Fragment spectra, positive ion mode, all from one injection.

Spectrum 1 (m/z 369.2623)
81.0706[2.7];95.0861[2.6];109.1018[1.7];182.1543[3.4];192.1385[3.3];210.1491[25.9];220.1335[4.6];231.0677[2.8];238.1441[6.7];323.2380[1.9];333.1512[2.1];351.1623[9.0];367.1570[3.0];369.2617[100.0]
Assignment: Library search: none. No confident formula. Low-mass fragments fit 109.1018 C8H13+, 95.0861 C7H11+, 81.0706 C6H9+. RT 7.9 min.

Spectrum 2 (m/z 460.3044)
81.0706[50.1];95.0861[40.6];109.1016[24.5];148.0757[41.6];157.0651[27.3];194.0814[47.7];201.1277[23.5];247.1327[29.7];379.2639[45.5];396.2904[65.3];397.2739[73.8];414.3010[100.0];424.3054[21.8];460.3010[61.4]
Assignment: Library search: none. Formula candidates: C27H42NO5+ (100% of fragment height). The first would be C27H41NO5 as [M+H]+. Assuming C27H42NO5+: fragment formulas: 414.3010 C26H40NO3+, 397.2739 C26H37O3+, 396.2904 C26H38NO2+, 379.2639 C26H35O2+, 247.1327 C15H19O3+, 201.1277 C14H17O+, 194.0814 C10H12NO3+, 157.0651 C11H9O+, 148.0757 C9H10NO+, 109.1016 C8H13+, 95.0861 C7H11+, 81.0706 C6H9+. Losses from the precursor: CH2O2 to 414.3010, CH2O2 + H2O to 396.2904. RT 7.9 min.

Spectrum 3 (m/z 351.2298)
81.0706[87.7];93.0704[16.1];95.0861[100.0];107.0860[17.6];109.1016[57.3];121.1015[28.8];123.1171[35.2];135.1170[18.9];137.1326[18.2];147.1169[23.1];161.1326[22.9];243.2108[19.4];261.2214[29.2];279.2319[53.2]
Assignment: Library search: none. No confident formula. Low-mass fragments fit 161.1326 C12H17+, 147.1169 C11H15+, 137.1326 C10H17+, 135.1170 C10H15+, 123.1171 C9H15+, 109.1016 C8H13+, 107.0860 C8H11+, 95.0861 C7H11+, 93.0704 C7H9+, 81.0706 C6H9+. RT 7.9 min.

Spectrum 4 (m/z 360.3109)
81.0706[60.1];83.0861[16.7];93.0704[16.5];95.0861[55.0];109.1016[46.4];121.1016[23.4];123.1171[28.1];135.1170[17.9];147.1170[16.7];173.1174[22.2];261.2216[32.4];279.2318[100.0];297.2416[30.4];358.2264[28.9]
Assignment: Likely formula C20H38O4 ([M+NH4]+, ion C20H42NO4+). RT 7.9 min.
Assigned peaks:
- 81.0706 = C6H9+
- 83.0861 = C6H11+
- 93.0704 = C7H9+
- 95.0861 = C7H11+
- 109.1016 = C8H13+
- 123.1171 = C9H15+
- 135.1170 = C10H15+
- 147.1170 = C11H15+
- 173.1174 = C9H17O3+ (C11H25NO lost)
- 261.2216 = C18H29O+ (C2H13NO3 lost)
- 279.2318 = C18H31O2+ (C2H11NO2 lost)
- 297.2416 = C18H33O3+ (C2H9NO lost)

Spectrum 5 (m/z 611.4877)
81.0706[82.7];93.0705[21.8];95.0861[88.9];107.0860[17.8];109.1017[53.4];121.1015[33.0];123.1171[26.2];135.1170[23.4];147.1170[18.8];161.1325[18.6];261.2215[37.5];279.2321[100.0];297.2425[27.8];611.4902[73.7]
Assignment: Tentative composition C36H67O7+. RT 7.9 min.
Assigned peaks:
- 81.0706 = C6H9+
- 93.0705 = C7H9+
- 95.0861 = C7H11+
- 107.0860 = C8H11+
- 109.1017 = C8H13+
- 123.1171 = C9H15+
- 135.1170 = C10H15+
- 147.1170 = C11H15+
- 161.1325 = C12H17+
- 261.2215 = C18H29O+
- 279.2321 = C18H31O2+
- 297.2425 = C18H33O3+
- 611.4902 = precursor
Chance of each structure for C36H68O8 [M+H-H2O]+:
- 0.07 CCCCCC=CCC(O)C(O)CCCCCCCC(=O)OC(CCCCCCCC(=O)O)C(O)CCCCCCCCO (in silico)
- 0.06 CCCCCC=CCC(O)C(O)CCCCCCCC(=O)OC(CCCCCCCC(=O)O)C(O)CC(O)CCCCCC (in silico)
- 0.87 something else

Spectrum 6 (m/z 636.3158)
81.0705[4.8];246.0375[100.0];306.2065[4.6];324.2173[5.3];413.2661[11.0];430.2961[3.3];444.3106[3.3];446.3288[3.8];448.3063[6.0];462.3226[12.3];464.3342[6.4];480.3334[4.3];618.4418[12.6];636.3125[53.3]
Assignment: Likely formula C34H47NO9 ([M+Na]+, ion C34H47NNaO9+). This ion alone may not settle the call. RT 8.0 min.
Assigned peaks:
- 81.0705 = C6H9+
- 246.0375 = C10H9NNaO5+
- 306.2065 = C18H28NO3+
- 324.2173 = C18H30NO4+
- 413.2661 = C24H38NaO4+
- 462.3226 = C27H44NO5+ (C7H3NaO4 lost)
- 636.3125 = precursor

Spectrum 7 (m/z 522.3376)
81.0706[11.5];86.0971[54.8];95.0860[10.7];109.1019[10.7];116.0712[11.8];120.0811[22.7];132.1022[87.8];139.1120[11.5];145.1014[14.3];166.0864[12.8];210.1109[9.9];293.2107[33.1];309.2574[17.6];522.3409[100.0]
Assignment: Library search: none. No confident formula. Low-mass fragments fit 145.1014 C11H13+, 139.1120 C9H15O+, 132.1022 C6H14NO2+, 120.0811 C8H10N+, 116.0712 C5H10NO2+, 109.1019 C8H13+, 95.0860 C7H11+, 86.0971 C5H12N+, 81.0706 C6H9+. Commonly read as 120.0811 (phenylalanine immonium), 86.0971 (leucine or isoleucine immonium), though other structures fit. RT 8.0 min.

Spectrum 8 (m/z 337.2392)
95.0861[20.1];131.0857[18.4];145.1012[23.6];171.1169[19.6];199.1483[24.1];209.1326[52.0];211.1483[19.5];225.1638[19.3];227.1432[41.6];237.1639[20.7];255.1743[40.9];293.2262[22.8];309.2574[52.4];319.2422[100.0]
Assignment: Tentative composition C20H33O4+. RT 8.1 min.
Assigned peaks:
- 95.0861 = C7H11+
- 131.0857 = C10H11+
- 145.1012 = C11H13+ (C9H20O4 lost)
- 171.1169 = C13H15+ (C7H18O4 lost)
- 225.1638 = C17H21+ (C3H12O4 lost)
- 237.1639 = C18H21+ (C2H12O4 lost)
- 255.1743 = C18H23O+ (C2H10O3 lost)

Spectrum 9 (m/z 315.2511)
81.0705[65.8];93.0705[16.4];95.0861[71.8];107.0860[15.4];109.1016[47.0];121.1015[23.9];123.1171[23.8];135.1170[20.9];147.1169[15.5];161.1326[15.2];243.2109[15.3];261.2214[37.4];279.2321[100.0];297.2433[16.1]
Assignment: Likely formula C18H34O4 ([M+H]+, ion C18H35O4+). RT 8.1 min.
Assigned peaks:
- 81.0705 = C6H9+
- 93.0705 = C7H9+
- 95.0861 = C7H11+
- 107.0860 = C8H11+
- 109.1016 = C8H13+
- 123.1171 = C9H15+ (C9H20O4 lost)
- 135.1170 = C10H15+ (C8H20O4 lost)
- 147.1169 = C11H15+ (C7H20O4 lost)
- 161.1326 = C12H17+ (C6H18O4 lost)
- 243.2109 = C18H27+ (H8O4 lost)
- 261.2214 = C18H29O+ (3 H2O lost)
- 279.2321 = C18H31O2+ (2 H2O lost)
- 297.2433 = C18H33O3+ (H2O lost)
Chance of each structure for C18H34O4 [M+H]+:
- 0.10 18-hydroxy-(9,10)-epoxy-octadecanoate, O=C(O)CCCCCCCC1OC1CCCCCCCCO
- 0.90 something else

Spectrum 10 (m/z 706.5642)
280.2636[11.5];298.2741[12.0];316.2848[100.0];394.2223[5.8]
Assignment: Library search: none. Formula candidates: C42H76NO7+ (100% of fragment height). RT 8.1 min.

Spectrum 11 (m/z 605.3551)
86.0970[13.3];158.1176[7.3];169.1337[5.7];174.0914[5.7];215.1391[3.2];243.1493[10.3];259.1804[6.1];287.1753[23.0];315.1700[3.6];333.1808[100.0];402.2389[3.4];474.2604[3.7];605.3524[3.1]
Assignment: Tentative composition C31H49N4O8+. RT 8.1 min.
Assigned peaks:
- 86.0970 = C5H12N+
- 158.1176 = C8H16NO2+
- 169.1337 = C9H17N2O+
- 174.0914 = C11H12NO+
- 243.1493 = C15H19N2O+
- 259.1804 = C16H23N2O+
- 287.1753 = C17H23N2O2+
- 333.1808 = C18H25N2O4+
- 605.3524 = precursor

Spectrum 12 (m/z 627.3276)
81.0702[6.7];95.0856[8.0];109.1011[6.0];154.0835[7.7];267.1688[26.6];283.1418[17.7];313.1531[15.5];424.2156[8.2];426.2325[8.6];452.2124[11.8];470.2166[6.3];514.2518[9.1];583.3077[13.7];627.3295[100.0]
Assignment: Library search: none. No confident formula. Low-mass fragments fit 109.1011 C8H13+, 95.0856 C7H11+, 81.0702 C6H9+. RT 8.2 min.

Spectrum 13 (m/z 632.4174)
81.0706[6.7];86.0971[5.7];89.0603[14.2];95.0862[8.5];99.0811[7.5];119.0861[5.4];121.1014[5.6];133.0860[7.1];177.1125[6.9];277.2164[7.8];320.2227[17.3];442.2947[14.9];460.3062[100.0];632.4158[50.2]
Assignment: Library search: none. Formula candidates: C36H58NO8+ (93% of fragment height). Assuming C36H58NO8+: peaks explained: 460.3062 C27H42NO5+, 442.2947 C27H40NO4+, 320.2227 C19H30NO3+, 277.2164 C18H29O2+, 119.0861 C9H11+, 99.0811 C6H11O+, 95.0862 C7H11+, 86.0971 C5H12N+, 81.0706 C6H9+. RT 8.2 min.

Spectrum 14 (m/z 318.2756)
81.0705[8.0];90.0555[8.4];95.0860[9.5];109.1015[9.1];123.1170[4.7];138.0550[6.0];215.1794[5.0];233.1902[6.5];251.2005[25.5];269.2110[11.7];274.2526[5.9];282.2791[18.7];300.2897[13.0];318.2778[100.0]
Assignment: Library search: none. No confident formula. Low-mass fragments fit 123.1170 C9H15+, 109.1015 C8H13+, 95.0860 C7H11+, 90.0555 C3H8NO2+, 81.0705 C6H9+. RT 8.2 min.

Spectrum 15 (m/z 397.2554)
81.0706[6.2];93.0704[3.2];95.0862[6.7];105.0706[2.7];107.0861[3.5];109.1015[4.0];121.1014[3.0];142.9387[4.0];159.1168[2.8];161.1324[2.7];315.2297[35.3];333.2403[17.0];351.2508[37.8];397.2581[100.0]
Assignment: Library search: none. No confident formula. Losses from the precursor: CH2O2 to 351.2508, CH2O2 + H2O to 333.2403. Low-mass fragments fit 161.1324 C12H17+, 159.1168 C12H15+, 109.1015 C8H13+, 107.0861 C8H11+, 105.0706 C8H9+, 95.0862 C7H11+, 93.0704 C7H9+, 81.0706 C6H9+. RT 8.2 min.

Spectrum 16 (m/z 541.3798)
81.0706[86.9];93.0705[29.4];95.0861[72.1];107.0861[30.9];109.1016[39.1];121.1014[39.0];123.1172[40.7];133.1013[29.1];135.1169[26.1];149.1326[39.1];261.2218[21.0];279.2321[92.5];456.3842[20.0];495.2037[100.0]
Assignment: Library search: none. No confident formula. Low-mass fragments fit 149.1326 C11H17+, 135.1169 C10H15+, 133.1013 C10H13+, 123.1172 C9H15+, 109.1016 C8H13+, 107.0861 C8H11+, 95.0861 C7H11+, 93.0705 C7H9+, 81.0706 C6H9+. RT 8.2 min.

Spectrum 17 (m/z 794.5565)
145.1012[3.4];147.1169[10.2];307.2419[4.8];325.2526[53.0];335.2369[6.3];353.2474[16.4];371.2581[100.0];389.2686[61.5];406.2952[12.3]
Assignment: Tentatively 3,12-Diketocholanic acid, CC(CCC(=O)O)C1CCC2C3CCC4CC(=O)CCC4(C)C3CC(=O)C12C (C24H36O4, [2M+NH4]+). Class: Steroids and steroid derivatives. This ion alone may not settle the call. RT 8.2 min.
Assigned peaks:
- 147.1169 = C11H15+
- 307.2419 = C23H31+
- 325.2526 = C23H33O+
- 335.2369 = C24H31O+
- 353.2474 = C24H33O2+
- 371.2581 = C24H35O3+
- 389.2686 = C24H37O4+
- 406.2952 = C24H40NO4+

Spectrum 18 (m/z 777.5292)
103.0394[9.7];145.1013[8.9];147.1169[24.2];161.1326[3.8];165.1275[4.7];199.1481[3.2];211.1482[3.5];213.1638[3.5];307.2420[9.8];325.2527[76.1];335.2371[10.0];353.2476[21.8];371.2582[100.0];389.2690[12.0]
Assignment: Tentative composition C48H73O8+. RT 8.2 min.
Assigned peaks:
- 103.0394 = C4H7O3+
- 145.1013 = C11H13+
- 147.1169 = C11H15+
- 165.1275 = C11H17O+
- 307.2420 = C23H31+
- 325.2527 = C23H33O+
- 335.2371 = C24H31O+
- 353.2476 = C24H33O2+
- 371.2582 = C24H35O3+
- 389.2690 = C24H37O4+

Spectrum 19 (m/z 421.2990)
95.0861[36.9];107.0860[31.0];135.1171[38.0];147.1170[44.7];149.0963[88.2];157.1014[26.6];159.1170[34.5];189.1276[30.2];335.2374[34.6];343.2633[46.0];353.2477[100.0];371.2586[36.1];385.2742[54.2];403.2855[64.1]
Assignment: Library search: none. No confident formula. Low-mass fragments fit 159.1170 C12H15+, 157.1014 C12H13+, 149.0963 C10H13O+, 147.1170 C11H15+, 135.1171 C10H15+, 107.0860 C8H11+, 95.0861 C7H11+. RT 8.3 min.

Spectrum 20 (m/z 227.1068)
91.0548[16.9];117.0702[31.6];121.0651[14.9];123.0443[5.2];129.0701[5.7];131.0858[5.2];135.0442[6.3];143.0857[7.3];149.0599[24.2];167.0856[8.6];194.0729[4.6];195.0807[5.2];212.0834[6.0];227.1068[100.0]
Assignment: Tentatively Pinosylvin methyl ether, COc1cc(O)cc(C=Cc2ccccc2)c1 (C15H14O2, [M+H]+). Class: Stilbenes. RT 8.3 min.
Assigned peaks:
- 91.0548 = C7H7+ (C8H8O2 lost)
- 117.0702 = C9H9+ (C6H6O2 lost)
- 121.0651 = C8H9O+ (C7H6O lost)
- 123.0443 = C7H7O2+ (C8H8 lost)
- 129.0701 = C10H9+ (C5H6O2 lost)
- 131.0858 = C10H11+ (C5H4O2 lost)
- 135.0442 = C8H7O2+ (C7H8 lost)
- 143.0857 = C11H11+ (C4H4O2 lost)
- 149.0599 = C9H9O2+ (C6H6 lost)
- 167.0856 = C13H11+ (C2H4O2 lost)
- 194.0729 = C14H10O+•
- 195.0807 = C14H11O+ (CH4O lost)
- 212.0834 = C14H12O2+•
- 227.1068 = precursor
Chance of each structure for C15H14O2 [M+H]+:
- 0.65 Pinosylvin methyl ether, COc1cc(O)cc(C=Cc2ccccc2)c1
- 0.04 C=C1C(OC)=CC(=O)C1C=Cc1ccccc1
- 0.03 5-methoxy-2-[(E)-2-phenylethenyl]phenol, COc1ccc(C=Cc2ccccc2)c(O)c1
- 0.28 something else

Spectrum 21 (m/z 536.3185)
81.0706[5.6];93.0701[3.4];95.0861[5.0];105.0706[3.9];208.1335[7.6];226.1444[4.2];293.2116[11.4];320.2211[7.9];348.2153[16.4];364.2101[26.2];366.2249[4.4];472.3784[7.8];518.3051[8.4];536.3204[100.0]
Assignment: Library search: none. No confident formula. Low-mass fragments fit 105.0706 C8H9+, 95.0861 C7H11+, 93.0701 C7H9+, 81.0706 C6H9+. RT 8.3 min.

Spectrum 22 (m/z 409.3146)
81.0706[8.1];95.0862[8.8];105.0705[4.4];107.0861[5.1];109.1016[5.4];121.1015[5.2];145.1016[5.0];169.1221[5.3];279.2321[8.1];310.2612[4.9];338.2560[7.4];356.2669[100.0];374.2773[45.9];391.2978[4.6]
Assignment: Ion formula C24H42NO4+; adduct and structure open. The selected precursor is its M+1 isotope peak. RT 8.3 min.

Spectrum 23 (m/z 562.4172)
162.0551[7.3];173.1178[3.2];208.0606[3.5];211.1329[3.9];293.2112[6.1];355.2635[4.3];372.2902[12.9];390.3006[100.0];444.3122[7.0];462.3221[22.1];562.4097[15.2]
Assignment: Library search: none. No confident formula. RT 8.4 min.

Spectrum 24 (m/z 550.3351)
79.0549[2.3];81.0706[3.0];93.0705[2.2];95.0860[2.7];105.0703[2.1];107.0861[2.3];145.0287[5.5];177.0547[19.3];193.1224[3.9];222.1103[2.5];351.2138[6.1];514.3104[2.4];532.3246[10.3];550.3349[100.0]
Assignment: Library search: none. Formula candidates: C28H49NNaO8+ (92% of fragment height). The first would be C28H49NO8 as [M+Na]+. Assuming C28H49NNaO8+: fragments: 532.3246 C28H47NNaO7+, 351.2138 C18H32NaO5+, 222.1103 C10H17NNaO3+, 193.1224 C12H17O2+, 177.0547 C10H9O3+, 145.0287 C9H5O2+, 107.0861 C8H11+, 105.0703 C8H9+, 95.0860 C7H11+, 93.0705 C7H9+, 81.0706 C6H9+, 79.0549 C6H7+. Losses from the precursor: H2O to 532.3246. RT 8.4 min.

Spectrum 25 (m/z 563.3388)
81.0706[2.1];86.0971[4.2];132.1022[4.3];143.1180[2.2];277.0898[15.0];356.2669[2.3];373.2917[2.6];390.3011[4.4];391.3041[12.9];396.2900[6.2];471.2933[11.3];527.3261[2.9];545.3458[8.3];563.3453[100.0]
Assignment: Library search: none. No confident formula. Low-mass fragments fit 132.1022 C6H14NO2+, 86.0971 C5H12N+, 81.0706 C6H9+. Commonly read as 86.0971 (leucine or isoleucine immonium), though other structures fit. RT 8.4 min.

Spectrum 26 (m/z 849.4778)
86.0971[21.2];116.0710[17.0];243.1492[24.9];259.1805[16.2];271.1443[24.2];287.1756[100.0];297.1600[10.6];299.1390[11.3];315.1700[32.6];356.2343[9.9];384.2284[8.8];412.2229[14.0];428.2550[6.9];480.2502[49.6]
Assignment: Tentative composition C45H65N6O10+. RT 8.4 min.
Assigned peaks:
- 86.0971 = C5H12N+
- 116.0710 = C5H10NO2+
- 243.1492 = C15H19N2O+
- 259.1805 = C16H23N2O+
- 271.1443 = C16H19N2O2+
- 287.1756 = C17H23N2O2+
- 297.1600 = C18H21N2O2+
- 299.1390 = C17H19N2O3+
- 315.1700 = C18H23N2O3+
- 356.2343 = C21H30N3O2+
- 384.2284 = C22H30N3O3+
- 412.2229 = C23H30N3O4+
- 428.2550 = C24H34N3O4+
- 480.2502 = C27H34N3O5+

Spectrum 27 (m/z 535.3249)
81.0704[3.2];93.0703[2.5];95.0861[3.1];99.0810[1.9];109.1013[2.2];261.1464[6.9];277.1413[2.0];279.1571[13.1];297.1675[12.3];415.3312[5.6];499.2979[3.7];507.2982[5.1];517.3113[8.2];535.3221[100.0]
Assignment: Tentative composition C28H48NaO8+. This ion alone may not settle the call. RT 8.5 min.
Assigned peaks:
- 81.0704 = C6H9+
- 93.0703 = C7H9+
- 95.0861 = C7H11+
- 99.0810 = C6H11O+
- 109.1013 = C8H13+
- 261.1464 = C14H22NaO3+
- 277.1413 = C14H22NaO4+
- 279.1571 = C14H24NaO4+
- 297.1675 = C14H26NaO5+
- 535.3221 = precursor

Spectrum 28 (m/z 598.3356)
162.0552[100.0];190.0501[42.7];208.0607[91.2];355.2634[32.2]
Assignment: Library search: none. Formula candidates: C27H53NO11P+ (100% of fragment height); C34H48NO8+ (100% of fragment height). The first would be C27H52NO11P as [M+H]+. Assuming C27H53NO11P+: fragment formulas: 208.0607 C10H10NO4+, 190.0501 C10H8NO3+, 162.0552 C9H8NO2+. RT 8.5 min.

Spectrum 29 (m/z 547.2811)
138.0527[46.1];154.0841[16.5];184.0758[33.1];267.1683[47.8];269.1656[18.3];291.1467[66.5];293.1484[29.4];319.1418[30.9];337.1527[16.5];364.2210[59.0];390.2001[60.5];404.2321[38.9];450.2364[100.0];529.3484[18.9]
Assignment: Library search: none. No confident formula. RT 8.5 min.

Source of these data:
Species: Mus musculus
Instrument: Q Exactive
Preparation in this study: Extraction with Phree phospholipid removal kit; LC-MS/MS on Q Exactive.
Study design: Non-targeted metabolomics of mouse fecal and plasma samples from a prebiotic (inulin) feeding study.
Extract: Phree phospholipid removal kit
Treatment: inulin prebiotic
Material: feces
Project: Plasma and Fecal Samples
